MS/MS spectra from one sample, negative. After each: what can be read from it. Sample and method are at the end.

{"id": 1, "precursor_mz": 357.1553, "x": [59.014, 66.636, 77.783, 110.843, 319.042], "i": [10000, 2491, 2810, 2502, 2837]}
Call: Ion formula probably C17H25O8-. Some main peaks are unassigned, so the spectrum may be mixed. The spectrum may be mixed. Elutes at 5.1 min. CE 30.

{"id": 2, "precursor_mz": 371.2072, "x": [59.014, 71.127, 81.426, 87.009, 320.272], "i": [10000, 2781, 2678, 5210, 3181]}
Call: Ion formula C19H31O7-; adduct and structure open. Estimated probability 0.91. The spectrum may be mixed. Elutes at 5.1 min. CE 30.
Assigned peaks: 59.014 C2H3O2-; 87.009 C3H3O3-

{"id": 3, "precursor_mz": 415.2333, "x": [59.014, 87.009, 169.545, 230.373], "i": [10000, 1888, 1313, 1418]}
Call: Ion formula C21H35O8-; adduct and structure open. Estimated probability 0.97. The spectrum may be mixed. Elutes at 5.1 min. CE 30.
Assigned peaks: 59.014 C2H3O2-; 87.009 C3H3O3-

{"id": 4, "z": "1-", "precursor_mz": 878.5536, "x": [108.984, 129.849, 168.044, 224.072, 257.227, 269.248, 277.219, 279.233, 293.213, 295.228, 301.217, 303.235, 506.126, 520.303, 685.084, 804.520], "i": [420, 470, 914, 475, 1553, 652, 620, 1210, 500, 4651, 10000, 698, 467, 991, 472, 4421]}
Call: Likely formula C46H78NO9P ([M+CH3COO]-, ion C48H81NO11P-). Estimated probability 0.88. Elutes at 5.1 min. CE 30.
Assigned peaks: 168.044 C4H11NO4P-; 224.072 C14H10NO2-; 257.227 C19H29-; 269.248 C17H33O2-; 279.233 C18H31O2-; 295.228 C18H31O3-; 301.217 C20H29O2-; 520.303 C25H47NO8P-; 804.520 C45H75NO9P- loss of C3H6O2

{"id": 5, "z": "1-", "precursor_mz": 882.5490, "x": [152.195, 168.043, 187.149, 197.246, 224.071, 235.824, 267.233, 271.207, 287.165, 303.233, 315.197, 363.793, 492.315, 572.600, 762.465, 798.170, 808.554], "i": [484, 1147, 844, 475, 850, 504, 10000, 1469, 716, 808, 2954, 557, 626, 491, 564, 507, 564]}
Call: Tentatively CCCCCCC=CCCCCCCCCCC(=O)OCC(COP(=O)([O-])OCC[N+](C)(C)C)OC(=O)CCCC=CCC1C=CC(=O)C1C=CC(O)CCCCC or a related isomer (C46H80NO10P, [M+HCOO]-). Estimated probability 0.51. Elutes at 5.1 min. CE 30.
Assigned peaks: 168.043 C4H11NO4P-; 187.149 C14H19-; 224.071 C14H10NO2-; 267.233 C17H31O2-; 271.207 C19H27O-; 287.165 C18H23O3-; 303.233 C20H31O2-; 315.197 C20H27O3-

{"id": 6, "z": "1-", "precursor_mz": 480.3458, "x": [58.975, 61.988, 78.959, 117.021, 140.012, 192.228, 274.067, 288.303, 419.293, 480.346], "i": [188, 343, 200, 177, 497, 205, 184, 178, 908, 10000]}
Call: Ion formula probably C24H51NO6P-. Estimated probability 0.89. Elutes at 5.1 min. CE 30.
Assigned peaks: 78.959 O3P-; 140.012 C2H7NO4P-; 419.293 C22H44O5P- loss of C2H7NO; 480.346 C24H51NO6P- (precursor)

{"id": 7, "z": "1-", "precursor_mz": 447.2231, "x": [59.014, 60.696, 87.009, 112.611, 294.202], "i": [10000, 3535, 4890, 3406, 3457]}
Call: Ion formula C21H35O10-; adduct and structure open. Estimated probability 0.99. Elutes at 5.1 min. CE 30.
Assigned peaks: 59.014 C2H3O2-; 87.009 C3H3O3-

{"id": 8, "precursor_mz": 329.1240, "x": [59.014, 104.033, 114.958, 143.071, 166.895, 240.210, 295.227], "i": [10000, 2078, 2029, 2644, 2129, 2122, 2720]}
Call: Ion formula probably C15H21O8-. This scan alone may not settle the call. Estimated probability 0.86. The spectrum may be mixed. Elutes at 5.1 min. CE 30.
Assigned peaks: 59.014 C2H3O2-; 143.071 C7H11O3- loss of C8H10O5

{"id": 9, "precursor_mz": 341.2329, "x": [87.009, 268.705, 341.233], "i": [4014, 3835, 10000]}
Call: Ion formula C19H33O5-; adduct and structure open. This scan alone may not settle the call. Estimated probability 0.94. The spectrum may be mixed. Elutes at 5.1 min. CE 30.
Assigned peaks: 87.009 C3H3O3-; 341.233 C19H33O5- (precursor)

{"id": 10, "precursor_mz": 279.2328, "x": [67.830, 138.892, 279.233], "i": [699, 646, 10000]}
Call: Ion formula probably C18H31O2-. This scan alone may not settle the call. Elutes at 5.1 min. CE 30.

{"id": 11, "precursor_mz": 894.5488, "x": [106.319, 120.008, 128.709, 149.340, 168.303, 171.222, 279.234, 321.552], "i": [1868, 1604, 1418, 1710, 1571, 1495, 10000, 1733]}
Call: Ion formula probably C48H81NO12P-. This scan alone may not settle the call. Estimated probability 0.71. Elutes at 5.1 min. CE 30.

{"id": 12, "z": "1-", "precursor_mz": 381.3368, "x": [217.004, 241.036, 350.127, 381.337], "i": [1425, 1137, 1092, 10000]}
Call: Ion formula probably C24H45O3-. This scan alone may not settle the call. The spectrum may be mixed. Elutes at 5.1 min. CE 30.

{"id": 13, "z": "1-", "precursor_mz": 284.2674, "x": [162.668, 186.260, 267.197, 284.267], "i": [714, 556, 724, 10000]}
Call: Ion formula probably C18H35O2-. What was isolated is the M+1 isotope of that ion. Elutes at 5.1 min. CE 30.

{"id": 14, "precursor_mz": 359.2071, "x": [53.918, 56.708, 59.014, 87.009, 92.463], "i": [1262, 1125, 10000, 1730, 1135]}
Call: Ion formula C18H31O7-; adduct and structure open. Estimated probability 0.98. The spectrum may be mixed. Elutes at 5.1 min. CE 30.
Assigned peaks: 59.014 C2H3O2-; 87.009 C3H3O3-

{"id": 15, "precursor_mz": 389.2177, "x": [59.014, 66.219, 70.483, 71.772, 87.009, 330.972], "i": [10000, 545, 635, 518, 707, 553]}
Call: Ion formula C19H33O8-; adduct and structure open. Estimated probability 0.95. The spectrum may be mixed. Elutes at 5.1 min. CE 30.
Assigned peaks: 59.014 C2H3O2-; 87.009 C3H3O3-

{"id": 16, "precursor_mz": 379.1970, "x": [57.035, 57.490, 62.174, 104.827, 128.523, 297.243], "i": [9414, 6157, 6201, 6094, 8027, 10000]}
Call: Ion formula probably C17H31O9-. This scan alone may not settle the call. Some main peaks are unassigned, so the spectrum may be mixed. Elutes at 5.1 min. CE 30.

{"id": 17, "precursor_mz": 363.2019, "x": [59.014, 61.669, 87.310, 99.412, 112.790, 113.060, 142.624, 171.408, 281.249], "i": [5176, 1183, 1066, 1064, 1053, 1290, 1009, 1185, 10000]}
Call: Ion formula C17H31O8-; adduct and structure open. This scan alone may not settle the call. Some main peaks are unassigned, so the spectrum may be mixed. The spectrum may be mixed. Elutes at 5.1 min. CE 30.

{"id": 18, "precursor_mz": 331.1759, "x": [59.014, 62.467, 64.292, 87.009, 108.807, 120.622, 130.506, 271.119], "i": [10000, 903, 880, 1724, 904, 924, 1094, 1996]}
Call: Ion formula C16H27O7-; adduct and structure open. Estimated probability 0.98. The spectrum may be mixed. Elutes at 5.1 min. CE 30.
Assigned peaks: 59.014 C2H3O2-; 87.009 C3H3O3-; 271.119 C13H19O6- loss of C3H8O

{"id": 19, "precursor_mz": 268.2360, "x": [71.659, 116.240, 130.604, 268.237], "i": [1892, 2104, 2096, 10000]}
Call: Ion formula probably C17H31O2-. What was isolated is the M+1 isotope of that ion. Elutes at 5.1 min. CE 30.

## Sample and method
Organism or sample type: Caenorhabditis elegans
Instrument: Thermo Orbitrap ID-X Tribrid
Run details: material: whole worms (day 1 adults); method: negative mode lipidomics, C18; genotype: wild type; time: day 1 adult; medium: NGM plates with OP50, 51 mM NaCl; sample source: C.Elegans tissue
Title: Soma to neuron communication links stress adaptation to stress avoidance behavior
